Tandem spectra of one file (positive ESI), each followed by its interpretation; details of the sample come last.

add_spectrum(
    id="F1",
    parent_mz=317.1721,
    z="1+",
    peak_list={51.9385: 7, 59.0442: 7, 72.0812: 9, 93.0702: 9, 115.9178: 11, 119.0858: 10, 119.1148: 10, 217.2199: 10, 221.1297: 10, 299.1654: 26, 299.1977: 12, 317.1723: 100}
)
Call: Ion formula probably C17H26NaO4+. Another ion of the same compound would help confirm this. RT = 4.1 min

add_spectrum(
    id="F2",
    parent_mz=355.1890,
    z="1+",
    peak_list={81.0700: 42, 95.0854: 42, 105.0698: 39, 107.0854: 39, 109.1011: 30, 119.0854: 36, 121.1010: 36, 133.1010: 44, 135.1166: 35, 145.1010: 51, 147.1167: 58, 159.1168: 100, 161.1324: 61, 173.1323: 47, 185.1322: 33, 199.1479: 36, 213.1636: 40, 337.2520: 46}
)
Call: Ion C20H28NaO4+, likely [M+Na]+ of C20H28O4; structure open. RT = 4.6 min.
Peaks:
- 213.1636: C16H21+ (loss of C4H7NaO4)
- 199.1479: C15H19+ (loss of C5H9NaO4)
- 185.1322: C14H17+ (loss of C6H11NaO4)
- 173.1323: C13H17+ (loss of C7H11NaO4)
- 161.1324: C12H17+ (loss of C8H11NaO4)
- 159.1168: C12H15+ (loss of C8H13NaO4)
- 147.1167: C11H15+
- 145.1010: C11H13+
- 135.1166: C10H15+
- 133.1010: C10H13+
- 121.1010: C9H13+
- 119.0854: C9H11+
- 109.1011: C8H13+
- 107.0854: C8H11+
- 105.0698: C8H9+
- 95.0854: C7H11+
- 81.0700: C6H9+

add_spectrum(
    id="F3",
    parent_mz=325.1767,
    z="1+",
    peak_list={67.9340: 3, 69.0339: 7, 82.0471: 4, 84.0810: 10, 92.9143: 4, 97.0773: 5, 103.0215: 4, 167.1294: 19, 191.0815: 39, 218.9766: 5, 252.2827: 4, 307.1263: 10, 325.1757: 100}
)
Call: Ion formula probably C16H25N2O5+. This scan alone may not settle the call. RT = 2.4 min.
Peaks:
- 325.1757: precursor
- 191.0815: C10H11N2O2+ (loss of C6H14O3)
- 84.0810: C5H10N+
- 69.0339: C4H5O+

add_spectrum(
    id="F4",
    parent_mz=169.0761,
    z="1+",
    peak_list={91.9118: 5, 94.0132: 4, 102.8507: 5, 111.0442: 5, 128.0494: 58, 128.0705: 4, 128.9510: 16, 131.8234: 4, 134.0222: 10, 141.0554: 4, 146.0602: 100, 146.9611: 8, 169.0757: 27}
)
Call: Probably not a sample metabolite as such: calcium adduct ion, CaC5H13N4+. RT = 2.4 min

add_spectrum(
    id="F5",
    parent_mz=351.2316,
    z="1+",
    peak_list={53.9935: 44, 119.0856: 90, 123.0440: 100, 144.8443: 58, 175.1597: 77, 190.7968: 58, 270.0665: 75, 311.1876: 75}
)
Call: Ion C24H31O2+, likely [M+H]+ of C24H30O2; structure open. RT = 6.4 min

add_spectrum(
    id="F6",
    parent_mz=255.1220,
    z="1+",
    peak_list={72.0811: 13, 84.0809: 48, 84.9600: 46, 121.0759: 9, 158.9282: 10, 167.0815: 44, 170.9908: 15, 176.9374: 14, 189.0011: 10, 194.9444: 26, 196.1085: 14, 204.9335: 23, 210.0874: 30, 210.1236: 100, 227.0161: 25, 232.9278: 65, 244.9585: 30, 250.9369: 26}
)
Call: Fragments with one fitting formula: 121.0759 C7H9N2+, 84.0809 C5H10N+, 72.0811 C4H10N+. RT = 0.2 min

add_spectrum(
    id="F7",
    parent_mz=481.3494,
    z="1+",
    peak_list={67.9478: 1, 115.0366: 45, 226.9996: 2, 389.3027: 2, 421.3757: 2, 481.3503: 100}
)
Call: Tentative formulas, best first: C26H50NaO6+ (68% of fragment height). RT = 7.2 min

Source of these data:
Organism or sample type: Mus musculus
MS platform: Q Exactive
Study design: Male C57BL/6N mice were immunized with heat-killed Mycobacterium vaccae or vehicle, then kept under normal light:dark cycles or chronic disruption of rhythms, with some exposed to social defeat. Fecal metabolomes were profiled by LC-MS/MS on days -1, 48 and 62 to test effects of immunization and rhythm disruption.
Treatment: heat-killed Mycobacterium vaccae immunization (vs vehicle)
Social defeat: SHC
Method: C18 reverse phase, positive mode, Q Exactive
Latitude and longitude as deposited: 40.10 N, 107.25 W
Setting: normal light:dark cycle
Time: day 48
Material: feces
Strain: C57BL/6N
Study: ONR Primary - Stool
Tags: GNPS, stool, sleep, metabolomics
Repository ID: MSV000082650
